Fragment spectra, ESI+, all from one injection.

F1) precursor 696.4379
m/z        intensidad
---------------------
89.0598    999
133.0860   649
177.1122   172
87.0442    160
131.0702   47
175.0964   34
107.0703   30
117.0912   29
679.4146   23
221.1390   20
[M+NH4]+ of C30H62O16, probably HO-PEG15-OH, OCCOCCOCCOCCOCCOCCOCCOCCOCCOCCOCCOCCOCCOCCOCCO. Observed at 4.9 min.
Possible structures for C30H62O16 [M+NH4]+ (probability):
  HO-PEG15-OH, OCCOCCOCCOCCOCCOCCOCCOCCOCCOCCOCCOCCOCCOCCOCCO (89%)
  not listed (11%)

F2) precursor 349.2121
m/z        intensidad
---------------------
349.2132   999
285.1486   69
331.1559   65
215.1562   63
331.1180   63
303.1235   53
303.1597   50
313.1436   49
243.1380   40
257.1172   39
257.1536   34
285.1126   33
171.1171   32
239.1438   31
Reads as calcium adduct ion (CaC13H33N4O4+). Observed at 5.0 min.

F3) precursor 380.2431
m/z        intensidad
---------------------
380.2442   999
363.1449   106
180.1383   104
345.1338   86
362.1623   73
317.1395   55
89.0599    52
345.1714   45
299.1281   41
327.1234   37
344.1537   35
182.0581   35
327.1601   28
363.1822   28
Reads as calcium adduct ion (CaC15H38N3O5+). Observed at 5.0 min.

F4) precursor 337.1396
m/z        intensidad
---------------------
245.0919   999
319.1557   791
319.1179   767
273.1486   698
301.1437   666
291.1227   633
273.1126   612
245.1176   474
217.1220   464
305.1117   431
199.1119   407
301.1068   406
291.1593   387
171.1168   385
The ion is C16H21N2O6+. This scan alone may not settle the call. Observed at 5.0 min.

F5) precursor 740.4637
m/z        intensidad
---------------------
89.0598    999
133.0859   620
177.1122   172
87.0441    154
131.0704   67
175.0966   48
Fragments: 177.1122 C8H17O4+, 133.0859 C6H13O3+, 89.0598 C4H9O2+, 87.0441 C4H7O2+. [M+NH4]+ of C32H66O17, probably HO-PEG16-OH, OCCOCCOCCOCCOCCOCCOCCOCCOCCOCCOCCOCCOCCOCCOCCOCCO. Observed at 5.0 min.
Possible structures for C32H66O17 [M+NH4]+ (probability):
  HO-PEG16-OH, OCCOCCOCCOCCOCCOCCOCCOCCOCCOCCOCCOCCOCCOCCOCCOCCO (83%)
  not listed (17%)

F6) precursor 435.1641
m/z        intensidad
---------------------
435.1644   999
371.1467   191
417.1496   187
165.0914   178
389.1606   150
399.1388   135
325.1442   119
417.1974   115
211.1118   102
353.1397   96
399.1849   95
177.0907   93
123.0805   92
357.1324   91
Best ion formula, uncertain: C22H27O9+. This scan alone may not settle the call. Observed at 5.1 min.

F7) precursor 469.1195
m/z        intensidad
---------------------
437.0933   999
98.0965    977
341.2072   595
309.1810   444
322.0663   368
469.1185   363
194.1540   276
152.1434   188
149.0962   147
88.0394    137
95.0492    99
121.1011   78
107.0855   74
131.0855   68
Precursor loses CH4O to 437.0933. Fragments with one fitting formula: 152.1434 C10H18N+, 149.0962 C10H13O+, 131.0855 C10H11+, 121.1011 C9H13+, 107.0855 C8H11+, 98.0965 C6H12N+, 95.0492 C6H7O+, 88.0394 C3H6NO2+. No formula scored well. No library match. Observed at 5.1 min.

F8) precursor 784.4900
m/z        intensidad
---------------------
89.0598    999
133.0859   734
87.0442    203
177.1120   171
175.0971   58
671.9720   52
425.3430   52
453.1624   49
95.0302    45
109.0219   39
[M+NH4]+ of C34H70O18, probably HO-PEG17-OH, OCCOCCOCCOCCOCCOCCOCCOCCOCCOCCOCCOCCOCCOCCOCCOCCOCCO. Likely class: Organooxygen compounds. Observed at 5.1 min.
Possible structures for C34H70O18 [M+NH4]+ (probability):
  HO-PEG17-OH, OCCOCCOCCOCCOCCOCCOCCOCCOCCOCCOCCOCCOCCOCCOCCOCCOCCO (87%)
  not listed (13%)

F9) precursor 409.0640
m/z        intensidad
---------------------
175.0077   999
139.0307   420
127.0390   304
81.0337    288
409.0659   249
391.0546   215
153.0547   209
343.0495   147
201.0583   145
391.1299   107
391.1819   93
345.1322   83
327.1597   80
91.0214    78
Precursor loses H2O to 391.0546. Fragments with one fitting formula: 153.0547 C8H9O3+, 127.0390 C6H7O3+, 81.0337 C5H5O+. No formula scored well. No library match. Observed at 5.3 min.

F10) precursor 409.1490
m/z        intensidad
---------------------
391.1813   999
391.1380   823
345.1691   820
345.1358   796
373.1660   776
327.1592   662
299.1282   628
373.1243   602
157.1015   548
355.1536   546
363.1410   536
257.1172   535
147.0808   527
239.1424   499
Precursor loses H2O to 391.1380. Ion C20H25O9+, likely [M+H]+ of C20H24O9; structure open. Observed at 5.3 min.

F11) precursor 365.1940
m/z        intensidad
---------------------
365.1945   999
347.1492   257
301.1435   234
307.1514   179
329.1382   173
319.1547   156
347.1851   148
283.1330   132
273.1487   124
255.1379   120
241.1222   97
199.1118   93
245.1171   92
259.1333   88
The ion is C18H30NaO6+. This scan alone may not settle the call. Observed at 5.3 min.

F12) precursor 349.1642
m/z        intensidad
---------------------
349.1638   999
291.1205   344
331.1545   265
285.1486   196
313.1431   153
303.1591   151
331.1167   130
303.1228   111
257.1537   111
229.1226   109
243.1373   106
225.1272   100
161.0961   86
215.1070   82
Precursor loses H2O to 331.1545, 2 H2O to 313.1431, CH2O2 to 303.1591, CH2O2 + H2O to 285.1486. Fragment formulas: 331.1545 C19H23O5+, 313.1431 C19H21O4+, 303.1591 C18H23O4+, 285.1486 C18H21O3+. Ion C19H25O6+, likely [M+H]+ of C19H24O6; structure open. Observed at 5.4 min.

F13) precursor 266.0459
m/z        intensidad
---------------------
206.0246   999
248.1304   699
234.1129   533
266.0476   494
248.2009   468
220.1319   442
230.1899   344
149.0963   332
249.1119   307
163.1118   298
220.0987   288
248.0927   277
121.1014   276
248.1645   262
Precursor loses C2H4O2 to 206.0246. No formula scored well. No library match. Observed at 5.5 min.

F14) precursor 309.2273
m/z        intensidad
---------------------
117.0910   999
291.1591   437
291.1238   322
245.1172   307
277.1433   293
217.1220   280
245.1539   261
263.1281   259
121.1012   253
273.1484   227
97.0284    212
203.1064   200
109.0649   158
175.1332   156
Ion C15H33O6+, likely [M+H]+ of C15H32O6; structure open. Observed at 5.5 min.

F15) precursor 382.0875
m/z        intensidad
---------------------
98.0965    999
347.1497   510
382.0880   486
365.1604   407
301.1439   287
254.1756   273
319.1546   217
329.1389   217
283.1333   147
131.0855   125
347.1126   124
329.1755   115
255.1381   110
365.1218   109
Fragments with one fitting formula: 131.0855 C10H11+, 98.0965 C6H12N+. No formula scored well. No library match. Observed at 5.5 min.

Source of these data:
Source given for the study: environmental samples
Mass spectrometer: Q Exactive
Study design: Marine dissolved organic matter was extracted from seawater at Ocean Station Papa during the EXPORTS 2018 cruise. Dark bioassay incubations were sampled at initial and stationary phases to track changes in organic matter composition and bacterioplankton. The design compares initial and final time points within incubation experiments.
Sample: time: initial; extract: PPL solid-phase extraction, methanol eluate; setting: dark incubation experiment; material: seawater dissolved organic matter extract
Dataset: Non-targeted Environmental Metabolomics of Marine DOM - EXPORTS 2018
